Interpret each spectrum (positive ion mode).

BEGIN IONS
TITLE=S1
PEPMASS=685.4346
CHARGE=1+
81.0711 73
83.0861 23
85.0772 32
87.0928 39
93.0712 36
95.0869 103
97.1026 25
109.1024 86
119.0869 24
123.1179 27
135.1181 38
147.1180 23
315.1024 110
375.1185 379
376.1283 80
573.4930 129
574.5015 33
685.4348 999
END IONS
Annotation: Ion formula C42H63NaO4P+; adduct and structure open. Another ion of the same compound would help confirm this. Retention time: 6.1 min.

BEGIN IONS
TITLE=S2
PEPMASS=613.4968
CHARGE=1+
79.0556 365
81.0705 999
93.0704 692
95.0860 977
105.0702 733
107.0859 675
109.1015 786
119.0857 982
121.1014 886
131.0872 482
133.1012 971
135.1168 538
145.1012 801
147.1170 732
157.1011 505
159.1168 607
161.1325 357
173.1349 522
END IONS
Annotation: Fragments with one fitting formula: 161.1325 C12H17+, 159.1168 C12H15+, 157.1011 C12H13+, 147.1170 C11H15+, 145.1012 C11H13+, 135.1168 C10H15+, 133.1012 C10H13+, 121.1014 C9H13+, 119.0857 C9H11+, 109.1015 C8H13+, 107.0859 C8H11+, 105.0702 C8H9+, 95.0860 C7H11+, 93.0704 C7H9+, 81.0705 C6H9+. Retention time: 6.1 min.

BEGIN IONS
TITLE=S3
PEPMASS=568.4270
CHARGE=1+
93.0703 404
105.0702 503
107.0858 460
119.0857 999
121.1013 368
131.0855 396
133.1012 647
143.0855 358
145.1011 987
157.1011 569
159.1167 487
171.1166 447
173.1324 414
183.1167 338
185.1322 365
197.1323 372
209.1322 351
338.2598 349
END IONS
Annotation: Formula candidates: C36H59NO2P+ 0.10. Fragments with one fitting formula: 173.1324 C13H17+, 171.1166 C13H15+, 159.1167 C12H15+, 157.1011 C12H13+, 145.1011 C11H13+, 143.0855 C11H11+, 133.1012 C10H13+, 131.0855 C10H11+, 121.1013 C9H13+, 119.0857 C9H11+, 107.0858 C8H11+, 105.0702 C8H9+, 93.0703 C7H9+. Retention time: 6.1 min.

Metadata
Organism: Zea mays
Acquired on: Q-Exactive
Study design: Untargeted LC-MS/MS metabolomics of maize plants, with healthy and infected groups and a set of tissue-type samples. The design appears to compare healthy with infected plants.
Health: healthy
Method: Q-Exactive LC-MS/MS
Dataset: 3D-Maize I
Accession: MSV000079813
